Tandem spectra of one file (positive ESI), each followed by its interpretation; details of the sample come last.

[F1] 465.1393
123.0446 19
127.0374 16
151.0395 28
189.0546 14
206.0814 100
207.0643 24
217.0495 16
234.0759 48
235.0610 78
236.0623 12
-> No confident formula. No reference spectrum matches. RT = 238 s

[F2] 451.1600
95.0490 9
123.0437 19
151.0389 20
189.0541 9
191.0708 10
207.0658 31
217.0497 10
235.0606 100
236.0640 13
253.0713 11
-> Tentative composition C22H27O10+. RT = 237 s.
Peaks:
- 253.0713: C12H13O6+
- 235.0606: C12H11O5+
- 217.0497: C12H9O4+
- 207.0658: C11H11O4+
- 191.0708: C11H11O3+
- 189.0541: C11H9O3+
- 151.0389: C8H7O3+
- 95.0490: C6H7O+

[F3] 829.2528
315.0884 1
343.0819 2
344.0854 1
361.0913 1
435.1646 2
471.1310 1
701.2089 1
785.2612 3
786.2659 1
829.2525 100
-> Precursor loses CO2 to 785.2612. No confident formula. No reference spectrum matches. RT = 239 s

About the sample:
Listed for the study as a whole: Acremonium antarcticum, Acremonium blochii, Acremonium furcatum, Acremonium persicinum
MS platform: impact HD
Study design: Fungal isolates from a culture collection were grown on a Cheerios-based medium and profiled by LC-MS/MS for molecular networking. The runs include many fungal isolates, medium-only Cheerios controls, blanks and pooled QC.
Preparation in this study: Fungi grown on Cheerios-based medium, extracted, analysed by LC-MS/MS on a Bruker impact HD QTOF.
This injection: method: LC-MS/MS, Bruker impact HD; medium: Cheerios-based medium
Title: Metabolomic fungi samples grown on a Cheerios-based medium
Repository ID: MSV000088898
